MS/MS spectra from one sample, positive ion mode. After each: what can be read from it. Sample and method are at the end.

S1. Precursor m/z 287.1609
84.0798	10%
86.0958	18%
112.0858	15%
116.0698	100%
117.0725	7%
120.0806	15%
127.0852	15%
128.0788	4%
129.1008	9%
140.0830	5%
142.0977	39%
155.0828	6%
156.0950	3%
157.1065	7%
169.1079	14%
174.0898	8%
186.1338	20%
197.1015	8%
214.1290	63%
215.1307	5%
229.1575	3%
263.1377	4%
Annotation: Tentative formulas, best first: C13H23N2O5+ (67% of fragment height). Neutral losses: C8H13NO5 to 84.0798. Low-mass fragments fit 116.0698 C5H10NO2+, 86.0958 C5H12N+, 84.0798 C5H10N+. Often a marker: 86.0958 (leucine or isoleucine immonium); isomers are possible. Retention 137 s.

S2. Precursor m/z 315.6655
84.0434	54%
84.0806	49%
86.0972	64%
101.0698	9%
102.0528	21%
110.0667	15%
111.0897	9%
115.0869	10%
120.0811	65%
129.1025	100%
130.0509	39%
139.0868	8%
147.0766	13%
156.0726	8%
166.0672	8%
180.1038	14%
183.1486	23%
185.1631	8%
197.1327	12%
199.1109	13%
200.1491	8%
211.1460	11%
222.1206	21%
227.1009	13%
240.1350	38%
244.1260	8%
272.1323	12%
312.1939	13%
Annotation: Low-mass fragments fit 115.0869 C5H11N2O+, 101.0698 C4H9N2O+, 86.0972 C5H12N+, 84.0806 C5H10N+. Often a marker: 86.0972 (leucine or isoleucine immonium), 84.0806 (lysine or pipecolate immonium); isomers are possible. Retention 138 s.

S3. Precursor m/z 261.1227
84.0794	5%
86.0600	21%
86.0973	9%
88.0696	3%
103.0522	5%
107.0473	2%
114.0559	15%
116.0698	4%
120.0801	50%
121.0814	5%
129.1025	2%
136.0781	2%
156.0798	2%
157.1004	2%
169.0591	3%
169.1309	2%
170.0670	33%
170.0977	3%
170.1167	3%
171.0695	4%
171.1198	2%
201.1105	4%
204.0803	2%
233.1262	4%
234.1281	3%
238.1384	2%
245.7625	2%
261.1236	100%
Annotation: The ion is C14H17N2O3+. Class: Carboxylic acids and derivatives. This scan alone may not settle the call. Retention 138 s.
Peak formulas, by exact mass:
84.0794: C5H10N+ (loss of C9H7NO3)
86.0600: C4H8NO+ (loss of C10H9NO2)
86.0973: C5H12N+ (loss of C9H5NO3)
116.0698: C5H10NO2+ (loss of C9H7NO)
129.1025: C6H13N2O+ (loss of C8H4O2)
156.0798: C11H10N+ (loss of C3H7NO3)
157.1004: C12H13+ (loss of C2H4N2O3)
169.0591: C7H9N2O3+ (loss of C7H8)
170.0670: C7H10N2O3+•
233.1262: C13H17N2O2+ (loss of CO)
261.1236: C14H17N2O3+ (precursor)

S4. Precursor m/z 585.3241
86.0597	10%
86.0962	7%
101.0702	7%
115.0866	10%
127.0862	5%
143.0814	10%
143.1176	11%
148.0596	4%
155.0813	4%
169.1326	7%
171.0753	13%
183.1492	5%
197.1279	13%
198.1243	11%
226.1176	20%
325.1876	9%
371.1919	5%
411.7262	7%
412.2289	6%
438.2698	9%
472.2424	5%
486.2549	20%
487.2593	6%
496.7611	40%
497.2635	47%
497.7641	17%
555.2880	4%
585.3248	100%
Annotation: [M+H]+ of C26H44N6O9; a weak lead is CC(C)CC(NC(=O)C(CCC(N)=O)NC(=O)C1CCCN1C(=O)C(N)C(C)C)C(=O)NC(CCC(=O)O)C(=O)O or something close to it. Retention 139 s.
Candidates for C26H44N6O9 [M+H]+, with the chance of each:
CC(C)CC(NC(=O)C(CCC(N)=O)NC(=O)C1CCCN1C(=O)C(N)C(C)C)C(=O)NC(CCC(=O)O)C(=O)O, p=0.20
something else, p=0.80
Peak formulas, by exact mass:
86.0597: C4H8NO+
86.0962: C5H12N+
101.0702: C4H9N2O+
115.0866: C5H11N2O+
127.0862: C6H11N2O+
143.0814: C6H11N2O2+
143.1176: C7H15N2O+
148.0596: C5H10NO4+
155.0813: C7H11N2O2+
169.1326: C9H17N2O+
171.0753: C7H11N2O3+
183.1492: C10H19N2O+
197.1279: C10H17N2O2+
226.1176: C10H16N3O3+
371.1919: C16H27N4O6+
472.2424: C25H34N3O6+ (loss of CH11N3O3)
486.2549: C21H36N5O8+ (loss of C5H9NO)
585.3248: C26H45N6O9+ (precursor)

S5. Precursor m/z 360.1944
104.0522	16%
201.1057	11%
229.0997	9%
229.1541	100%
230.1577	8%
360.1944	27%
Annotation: [M+H]+ of C16H29N3O4S; a weak lead is Met-Pro-Ile, CCC(C)C(NC(=O)C1CCCN1C(=O)C(N)CCSC)C(=O)O or something close to it. Retention 141 s.
Candidates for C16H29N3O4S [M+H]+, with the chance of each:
Met-Pro-Ile, CCC(C)C(NC(=O)C1CCCN1C(=O)C(N)CCSC)C(=O)O, p=0.22
Met-Pro-Leu, CSCCC(N)C(=O)N1CCCC1C(=O)NC(CC(C)C)C(=O)O, p=0.17
something else, p=0.61
Peak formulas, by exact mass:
104.0522: C4H10NS+
201.1057: C9H17N2OS+ (loss of C7H13NO3)
229.0997: C10H17N2O2S+ (loss of C6H13NO2)
229.1541: C11H21N2O3+ (loss of C5H9NOS)
360.1944: C16H30N3O4S+ (precursor)

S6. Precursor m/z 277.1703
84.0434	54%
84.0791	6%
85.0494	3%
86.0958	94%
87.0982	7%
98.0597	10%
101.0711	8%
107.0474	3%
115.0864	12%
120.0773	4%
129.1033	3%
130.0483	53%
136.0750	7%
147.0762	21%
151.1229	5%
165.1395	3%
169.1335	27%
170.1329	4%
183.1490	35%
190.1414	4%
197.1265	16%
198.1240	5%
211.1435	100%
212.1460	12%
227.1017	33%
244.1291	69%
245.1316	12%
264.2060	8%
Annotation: Low-mass fragments fit 115.0864 C5H11N2O+, 101.0711 C4H9N2O+, 86.0958 C5H12N+. Often a marker: 86.0958 (leucine or isoleucine immonium); isomers are possible. Retention 141 s.

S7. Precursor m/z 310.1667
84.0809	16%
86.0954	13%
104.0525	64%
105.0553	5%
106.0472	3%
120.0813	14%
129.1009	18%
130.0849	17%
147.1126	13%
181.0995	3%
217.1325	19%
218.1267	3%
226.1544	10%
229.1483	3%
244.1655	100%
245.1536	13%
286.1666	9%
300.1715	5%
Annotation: Low-mass fragments fit 86.0954 C5H12N+, 84.0809 C5H10N+. Often a marker: 84.0809 (lysine or pipecolate immonium); isomers are possible. Retention 141 s.

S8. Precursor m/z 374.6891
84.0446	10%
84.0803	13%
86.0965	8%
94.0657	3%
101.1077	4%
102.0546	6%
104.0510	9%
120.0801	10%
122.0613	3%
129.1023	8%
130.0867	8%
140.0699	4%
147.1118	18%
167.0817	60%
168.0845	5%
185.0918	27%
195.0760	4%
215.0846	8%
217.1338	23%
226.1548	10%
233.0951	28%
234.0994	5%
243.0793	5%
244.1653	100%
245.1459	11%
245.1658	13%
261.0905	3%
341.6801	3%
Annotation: Low-mass fragments fit 147.1118 C6H15N2O2+, 130.0867 C6H12NO2+, 102.0546 C4H8NO2+, 86.0965 C5H12N+, 84.0803 C5H10N+, 84.0446 C4H6NO+. Retention 143 s.

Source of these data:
Organism listed for the study: Homo sapiens
Mass spectrometer: maXis
Run details: extract: SPE, 100% methanol elution; strain: Lactobacillus rhamnosus LMS2-1; medium: reinforced clostridial medium; material: culture supernatant; method: C18 reverse phase, positive ESI, maXis Impact HD; setting: aerobic
Dataset: HMP cultures full set
